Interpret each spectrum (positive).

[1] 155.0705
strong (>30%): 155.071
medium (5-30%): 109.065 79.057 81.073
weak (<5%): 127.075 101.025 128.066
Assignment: Composition C8H11O3+; not identified further. This scan alone may not settle the call. tR 156 s.

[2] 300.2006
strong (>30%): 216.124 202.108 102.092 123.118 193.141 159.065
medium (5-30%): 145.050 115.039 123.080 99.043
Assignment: Probably not a sample metabolite as such: magnesium adduct ion, MgC12H31NO4Na+. tR 158 s.

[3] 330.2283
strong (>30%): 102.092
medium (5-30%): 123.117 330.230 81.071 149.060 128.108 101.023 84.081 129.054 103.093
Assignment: Ion C17H32NO5+, likely [M+H]+ of C17H31NO5; structure open. tR 161 s.
Possible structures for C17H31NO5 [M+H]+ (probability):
0.19 CCOC(=O)CCC(=O)OC1CC(C)(C)N(CCO)C(C)(C)C1 (in silico)
0.81 other
Peak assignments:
m/z 81.071 C6H9+
m/z 84.081 C5H10N+
m/z 101.023 C4H5O3+
m/z 102.092 C5H12NO+
m/z 123.117 C9H15+
m/z 128.108 C7H14NO+
m/z 149.060 C9H9O2+
m/z 330.230 C17H32NO5+ precursor

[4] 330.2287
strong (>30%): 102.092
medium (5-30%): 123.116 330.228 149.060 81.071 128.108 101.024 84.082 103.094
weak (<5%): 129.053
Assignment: Ion C17H32NO5+, likely [M+H]+ of C17H31NO5; structure open. tR 163 s.
Possible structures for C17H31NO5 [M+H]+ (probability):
0.19 CCOC(=O)CCC(=O)OC1CC(C)(C)N(CCO)C(C)(C)C1 (in silico)
0.81 other
Peak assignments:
m/z 81.071 C6H9+
m/z 84.082 C5H10N+
m/z 101.024 C4H5O3+
m/z 102.092 C5H12NO+
m/z 123.116 C9H15+
m/z 128.108 C7H14NO+
m/z 149.060 C9H9O2+
m/z 330.228 C17H32NO5+ precursor

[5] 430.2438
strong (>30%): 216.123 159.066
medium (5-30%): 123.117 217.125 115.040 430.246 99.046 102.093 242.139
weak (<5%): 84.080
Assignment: [M+H]+ of C21H35NO8, probably COC(=O)CCC(=O)OCCN1C(C)(C)CC(OC(=O)CCC(=O)OC)CC1(C)C. Class: Carboxylic acids and derivatives. tR 180 s.
Possible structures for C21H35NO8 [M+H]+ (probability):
0.78 COC(=O)CCC(=O)OCCN1C(C)(C)CC(OC(=O)CCC(=O)OC)CC1(C)C
0.22 other
Peak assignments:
m/z 84.080 C5H10N+ tetrahydropyridinium (piperidine type)
m/z 115.040 C5H7O3+ (*C(=O)CCC(=O)OC)
m/z 123.117 C9H15+
m/z 159.066 C7H11O4+ (*CCOC(=O)CCC(=O)OC)
m/z 216.123 C10H18NO4+
m/z 242.139 C12H20NO4+
m/z 430.246 C21H36NO8+ precursor

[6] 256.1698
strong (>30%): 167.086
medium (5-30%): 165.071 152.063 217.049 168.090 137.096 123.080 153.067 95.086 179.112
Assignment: Tentative composition C17H22NO+. tR 204 s.
Peak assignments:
m/z 95.086 C7H11+
m/z 137.096 C9H13O+
m/z 152.063 C12H8+•
m/z 167.086 C13H11+ loss of C4H11NO

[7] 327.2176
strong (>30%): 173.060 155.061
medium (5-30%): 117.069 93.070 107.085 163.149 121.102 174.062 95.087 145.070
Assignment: Ion C18H31O5+, likely [M+H]+ of C18H30O5; structure open. This scan alone may not settle the call. tR 215 s.
Possible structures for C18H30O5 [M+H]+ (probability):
0.11 CC1C(O)C=C2CCCCC2C1CCC(O)CC(O)CC(=O)O
0.04 3,5-dihydroxy-12-(6-methyloxan-2-yl)dodeca-6,9-dienoic acid, CC1CCCC(CCC=CCC=CC(O)CC(O)CC(=O)O)O1
0.85 other
Peak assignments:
m/z 93.070 C7H9+
m/z 95.087 C7H11+
m/z 121.102 C9H13+
m/z 163.149 C12H19+
m/z 173.060 C11H9O2+

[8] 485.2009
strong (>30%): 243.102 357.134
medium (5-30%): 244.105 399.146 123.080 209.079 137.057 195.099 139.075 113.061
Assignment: Tentative composition C23H33O11+. tR 265 s.
Peak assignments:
m/z 113.061 C6H9O2+
m/z 139.075 C8H11O2+
m/z 243.102 C15H15O3+
m/z 357.134 C20H21O6+
m/z 399.146 C22H23O7+ loss of CH10O4

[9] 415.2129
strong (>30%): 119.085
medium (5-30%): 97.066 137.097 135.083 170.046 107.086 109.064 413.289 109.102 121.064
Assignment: Tentative composition C24H31O6+. tR 275 s.
Peak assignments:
m/z 97.066 C6H9O+
m/z 107.086 C8H11+
m/z 109.064 C7H9O+
m/z 109.102 C8H13+
m/z 119.085 C9H11+
m/z 121.064 C8H9O+
m/z 137.097 C9H13O+

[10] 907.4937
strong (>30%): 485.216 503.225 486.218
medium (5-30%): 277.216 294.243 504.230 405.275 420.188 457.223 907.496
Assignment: [M+H]+ of C46H66N8O11; probably Aselacin C, CCCCCC=CC=CC(=O)CCCCCCCC(=O)NC(CCC(N)=O)C(=O)NC1C(=O)NCCC(=O)NC(Cc2c[nH]c3ccccc23)C(=O)NC(CO)C(=O)NCC(=O)OC1C or a near isomer. Class: Peptidomimetics. tR 278 s.
Possible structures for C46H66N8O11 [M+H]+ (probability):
0.73 Aselacin C, CCCCCC=CC=CC(=O)CCCCCCCC(=O)NC(CCC(N)=O)C(=O)NC1C(=O)NCCC(=O)NC(Cc2c[nH]c3ccccc23)C(=O)NC(CO)C(=O)NCC(=O)OC1C
0.27 other
Peak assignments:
m/z 294.243 C18H32NO2+
m/z 907.496 C46H67N8O11+ precursor

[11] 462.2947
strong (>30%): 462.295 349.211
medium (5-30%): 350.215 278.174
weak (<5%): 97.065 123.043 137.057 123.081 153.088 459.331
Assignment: Ion C23H41N3NaO5+, likely [M+Na]+ of C23H41N3O5; structure open. This scan alone may not settle the call. tR 280 s.
Peak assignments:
m/z 97.065 C6H9O+
m/z 462.295 C23H41N3NaO5+ precursor

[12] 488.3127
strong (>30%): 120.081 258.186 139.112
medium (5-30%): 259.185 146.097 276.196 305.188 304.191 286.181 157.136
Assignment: [M+H]+ of C27H41N3O5; a weak lead is Beauveriolide III, CCCCC(C)C1CC(O)=NC(Cc2ccccc2)C(O)=NC(C)C(O)=NC(C(C)CC)C(=O)O1 or something close to it. tR 294 s.
Possible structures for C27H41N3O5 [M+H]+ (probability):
0.23 Beauveriolide III, CCCCC(C)C1CC(O)=NC(Cc2ccccc2)C(O)=NC(C)C(O)=NC(C(C)CC)C(=O)O1
0.13 Beauverolide I, CCCCC(C)C1CC(=O)NC(Cc2ccccc2)C(=O)NC(C)C(=O)NC(CC(C)C)C(=O)O1
0.64 other
Peak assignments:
m/z 120.081 C8H10N+
m/z 139.112 C9H15O+
m/z 146.097 C10H12N+
m/z 258.186 C17H24NO+
m/z 276.196 C17H26NO2+
m/z 286.181 C18H24NO2+
m/z 304.191 C18H26NO3+
m/z 305.188 C17H25N2O3+

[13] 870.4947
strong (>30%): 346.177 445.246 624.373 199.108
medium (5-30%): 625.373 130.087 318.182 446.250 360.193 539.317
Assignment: Fragments with one fitting formula: 130.087 C6H12NO2+. tR 300 s.

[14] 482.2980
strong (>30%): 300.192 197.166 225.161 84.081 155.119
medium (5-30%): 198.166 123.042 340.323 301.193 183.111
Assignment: Ion C23H40N5O6+, likely [M+H]+ of C23H39N5O6; structure open. tR 312 s.
Peak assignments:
m/z 84.081 C5H10N+
m/z 155.119 C8H15N2O+
m/z 183.111 C7H13N5O+•
m/z 197.166 C11H21N2O+
m/z 225.161 C12H21N2O2+
m/z 300.192 C14H26N3O4+

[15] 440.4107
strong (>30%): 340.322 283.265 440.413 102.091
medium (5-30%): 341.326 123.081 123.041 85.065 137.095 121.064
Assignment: Tentative composition C27H54NO3+. tR 315 s.
Peak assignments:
m/z 85.065 C5H9O+
m/z 102.091 C5H12NO+
m/z 137.095 C9H13O+
m/z 283.265 C18H35O2+
m/z 340.322 C21H42NO2+
m/z 440.413 C27H54NO3+ precursor

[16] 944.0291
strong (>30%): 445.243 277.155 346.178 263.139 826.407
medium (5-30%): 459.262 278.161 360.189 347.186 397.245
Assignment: No confident match or formula. tR 317 s.

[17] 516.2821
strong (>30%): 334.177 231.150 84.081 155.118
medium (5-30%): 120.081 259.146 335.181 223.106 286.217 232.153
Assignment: Ion C26H38N5O6+, likely [M+H]+ of C26H37N5O6; structure open. tR 321 s.
Peak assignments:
m/z 84.081 C5H10N+
m/z 120.081 C8H10N+
m/z 155.118 C8H15N2O+
m/z 231.150 C14H19N2O+
m/z 259.146 C15H19N2O2+
m/z 286.217 C19H28NO+
m/z 334.177 C17H24N3O4+

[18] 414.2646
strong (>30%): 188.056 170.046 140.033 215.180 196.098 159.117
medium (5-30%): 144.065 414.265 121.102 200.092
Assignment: Ion C25H36NO4+, likely [M+H]+ of C25H35NO4; structure open. tR 322 s.
Possible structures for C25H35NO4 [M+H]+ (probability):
0.48 Phomasetin, CC=CC=CC1C(C)=CC2CC(C)CCC2C1(C)C(O)=C1C(=O)C(CO)N(C)C1=O
0.16 Coniosetin, CC=CC=CC1C(C)=CC2CC(C)CCC2C1(C)C(O)=C1C(=O)C(C(C)O)N=C1O
0.36 other
Peak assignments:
m/z 121.102 C9H13+
m/z 140.033 C6H6NO3+
m/z 144.065 C6H10NO3+
m/z 159.117 C12H15+
m/z 170.046 C7H8NO4+
m/z 196.098 C10H14NO3+
m/z 200.092 C9H14NO4+
m/z 215.180 C16H23+
m/z 414.265 C25H36NO4+ precursor

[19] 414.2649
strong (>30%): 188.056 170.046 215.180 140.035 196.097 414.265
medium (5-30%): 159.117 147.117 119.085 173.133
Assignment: Ion C25H36NO4+, likely [M+H]+ of C25H35NO4; structure open. tR 324 s.
Possible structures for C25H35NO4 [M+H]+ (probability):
0.48 Phomasetin, CC=CC=CC1C(C)=CC2CC(C)CCC2C1(C)C(O)=C1C(=O)C(CO)N(C)C1=O
0.16 Coniosetin, CC=CC=CC1C(C)=CC2CC(C)CCC2C1(C)C(O)=C1C(=O)C(C(C)O)N=C1O
0.36 other
Peak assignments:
m/z 119.085 C9H11+
m/z 140.035 C6H6NO3+
m/z 147.117 C11H15+
m/z 159.117 C12H15+
m/z 170.046 C7H8NO4+
m/z 173.133 C13H17+
m/z 196.097 C10H14NO3+
m/z 215.180 C16H23+
m/z 414.265 C25H36NO4+ precursor

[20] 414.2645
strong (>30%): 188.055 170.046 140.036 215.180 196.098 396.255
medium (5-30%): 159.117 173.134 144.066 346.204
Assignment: Ion C25H36NO4+, likely [M+H]+ of C25H35NO4; structure open. tR 330 s.
Possible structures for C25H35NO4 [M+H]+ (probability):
0.48 Phomasetin, CC=CC=CC1C(C)=CC2CC(C)CCC2C1(C)C(O)=C1C(=O)C(CO)N(C)C1=O
0.16 Coniosetin, CC=CC=CC1C(C)=CC2CC(C)CCC2C1(C)C(O)=C1C(=O)C(C(C)O)N=C1O
0.36 other
Peak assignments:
m/z 140.036 C6H6NO3+
m/z 144.066 C6H10NO3+
m/z 159.117 C12H15+
m/z 170.046 C7H8NO4+
m/z 173.134 C13H17+
m/z 196.098 C10H14NO3+
m/z 215.180 C16H23+
m/z 346.204 C20H28NO4+ loss of C5H8
m/z 396.255 C25H34NO3+ loss of H2O

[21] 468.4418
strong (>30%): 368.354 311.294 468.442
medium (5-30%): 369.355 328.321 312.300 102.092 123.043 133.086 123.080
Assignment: [M+H]+ of C29H57NO3; a weak lead is CCCCCCCCCCCCCCCCCC(=O)OCCN1C(C)(C)CC(O)CC1(C)C or something close to it. Class: Fatty Acyls. tR 334 s.
Possible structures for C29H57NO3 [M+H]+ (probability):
0.59 CCCCCCCCCCCCCCCCCC(=O)OCCN1C(C)(C)CC(O)CC1(C)C
0.41 other
Peak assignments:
m/z 102.092 C5H12NO+
m/z 311.294 C20H39O2+
m/z 328.321 C20H42NO2+
m/z 368.354 C23H46NO2+
m/z 468.442 C29H58NO3+ precursor

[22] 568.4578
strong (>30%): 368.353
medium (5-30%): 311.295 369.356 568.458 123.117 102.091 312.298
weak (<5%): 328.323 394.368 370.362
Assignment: Ion C33H62NO6+, likely [M+H]+ of C33H61NO6; structure open. tR 337 s.
Possible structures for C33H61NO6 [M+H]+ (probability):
0.21 CCCCCCCCCCCCCCCCCC(=O)OCCN1C(C)(C)CC(OC(=O)CCC(=O)O)CC1(C)C (in silico)
0.79 other
Peak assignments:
m/z 102.091 C5H12NO+
m/z 123.117 C9H15+
m/z 311.295 C20H39O2+
m/z 368.353 C23H46NO2+
m/z 568.458 C33H62NO6+ precursor

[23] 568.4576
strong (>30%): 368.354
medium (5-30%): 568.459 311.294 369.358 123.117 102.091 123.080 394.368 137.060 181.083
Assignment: Ion C33H62NO6+, likely [M+H]+ of C33H61NO6; structure open. tR 339 s.
Possible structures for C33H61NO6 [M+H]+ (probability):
0.21 CCCCCCCCCCCCCCCCCC(=O)OCCN1C(C)(C)CC(OC(=O)CCC(=O)O)CC1(C)C (in silico)
0.79 other
Peak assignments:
m/z 102.091 C5H12NO+
m/z 123.117 C9H15+
m/z 311.294 C20H39O2+
m/z 368.354 C23H46NO2+
m/z 394.368 C25H48NO2+
m/z 568.459 C33H62NO6+ precursor

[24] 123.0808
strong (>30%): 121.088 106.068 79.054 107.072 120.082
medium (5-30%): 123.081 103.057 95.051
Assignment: Losses from the precursor: C2H4 to 95.051. Fragments with one fitting formula: 79.054 C6H7+. tR 342 s.

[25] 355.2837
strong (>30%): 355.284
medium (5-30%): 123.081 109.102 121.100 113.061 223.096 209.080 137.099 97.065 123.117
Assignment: Tentative composition C21H39O4+. tR 344 s.
Peak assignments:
m/z 97.065 C6H9O+
m/z 109.102 C8H13+
m/z 113.061 C6H9O2+
m/z 123.117 C9H15+
m/z 355.284 C21H39O4+ precursor

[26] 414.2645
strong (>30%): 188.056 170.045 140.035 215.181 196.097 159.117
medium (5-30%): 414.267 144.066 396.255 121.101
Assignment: Ion C25H36NO4+, likely [M+H]+ of C25H35NO4; structure open. tR 345 s.
Possible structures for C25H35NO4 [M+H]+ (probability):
0.48 Phomasetin, CC=CC=CC1C(C)=CC2CC(C)CCC2C1(C)C(O)=C1C(=O)C(CO)N(C)C1=O
0.16 Coniosetin, CC=CC=CC1C(C)=CC2CC(C)CCC2C1(C)C(O)=C1C(=O)C(C(C)O)N=C1O
0.36 other
Peak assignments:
m/z 121.101 C9H13+
m/z 140.035 C6H6NO3+
m/z 144.066 C6H10NO3+
m/z 159.117 C12H15+
m/z 170.045 C7H8NO4+
m/z 196.097 C10H14NO3+
m/z 215.181 C16H23+
m/z 396.255 C25H34NO3+ loss of H2O
m/z 414.267 C25H36NO4+ precursor

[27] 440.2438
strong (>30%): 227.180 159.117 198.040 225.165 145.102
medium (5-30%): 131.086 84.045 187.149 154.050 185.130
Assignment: Tentative composition C26H34NO5+. tR 347 s.
Peak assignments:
m/z 84.045 C4H6NO+
m/z 131.086 C10H11+
m/z 145.102 C11H13+
m/z 154.050 C7H8NO3+
m/z 159.117 C12H15+
m/z 187.149 C14H19+
m/z 198.040 C8H8NO5+
m/z 225.165 C17H21+
m/z 227.180 C17H23+

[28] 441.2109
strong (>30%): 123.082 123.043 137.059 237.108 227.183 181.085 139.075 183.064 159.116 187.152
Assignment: Tentative composition C22H33O9+. This scan alone may not settle the call. tR 355 s.

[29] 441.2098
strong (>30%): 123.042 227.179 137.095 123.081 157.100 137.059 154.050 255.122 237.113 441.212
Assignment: Ion C20H34NaO9+, likely [M+Na]+ of C20H34O9; structure open. This scan alone may not settle the call. tR 357 s.
Peak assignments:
m/z 137.095 C9H13O+
m/z 237.113 C13H17O4+
m/z 441.212 C20H34NaO9+ precursor

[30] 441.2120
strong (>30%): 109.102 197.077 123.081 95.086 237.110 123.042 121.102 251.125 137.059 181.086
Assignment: Tentative composition C22H33O9+. This scan alone may not settle the call. tR 360 s.

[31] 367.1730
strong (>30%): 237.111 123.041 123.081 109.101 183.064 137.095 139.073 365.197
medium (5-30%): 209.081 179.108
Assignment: Tentative composition C19H27O7+. This scan alone may not settle the call. tR 362 s.

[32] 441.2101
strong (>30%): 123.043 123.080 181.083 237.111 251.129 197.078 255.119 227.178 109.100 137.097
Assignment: Tentative composition C20H34NaO9+. This scan alone may not settle the call. tR 365 s.
Peak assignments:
m/z 137.097 C9H13O+
m/z 181.083 C8H14NaO3+
m/z 197.078 C8H14NaO4+
m/z 251.129 C14H19O4+
m/z 255.119 C11H20NaO5+

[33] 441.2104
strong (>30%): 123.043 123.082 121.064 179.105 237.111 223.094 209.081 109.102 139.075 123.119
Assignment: Tentative composition C20H34NaO9+. This scan alone may not settle the call. tR 365 s.
Peak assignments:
m/z 109.102 C8H13+
m/z 121.064 C6H10NaO+
m/z 139.075 C8H11O2+
m/z 179.105 C9H16NaO2+
m/z 223.094 C10H16NaO4+

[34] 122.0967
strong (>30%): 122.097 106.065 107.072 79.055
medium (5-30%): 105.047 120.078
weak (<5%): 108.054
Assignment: Ion C8H12N+, likely [M+H]+ of C8H11N; structure open. This scan alone may not settle the call. tR 366 s.
Possible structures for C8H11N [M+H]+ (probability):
0.17 2,4,6-Trimethylpyridine, Cc1cc(C)nc(C)c1
0.03 3,5-Xylidine, Cc1cc(C)cc(N)c1
0.03 2,3-Xylidine, Cc1cccc(N)c1C
0.03 2,4-Dimethylaniline, Cc1ccc(N)c(C)c1
0.74 other
Peak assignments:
m/z 79.055 C6H7+ loss of C2H5N
m/z 106.065 C7H8N+ loss of CH4
m/z 122.097 C8H12N+ precursor

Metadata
Organism: Coniochaeta discospora
MS platform: impact HD
Preparation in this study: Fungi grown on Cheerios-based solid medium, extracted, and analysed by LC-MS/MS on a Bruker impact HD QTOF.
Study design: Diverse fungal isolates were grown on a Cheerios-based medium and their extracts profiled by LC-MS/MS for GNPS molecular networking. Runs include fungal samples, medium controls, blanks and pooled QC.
This injection: material: fungal culture extract; medium: Cheerios-based medium
Project: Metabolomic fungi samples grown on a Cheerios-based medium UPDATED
Tags: Metabolomic, fungi, Microbes, Cheerios
MassIVE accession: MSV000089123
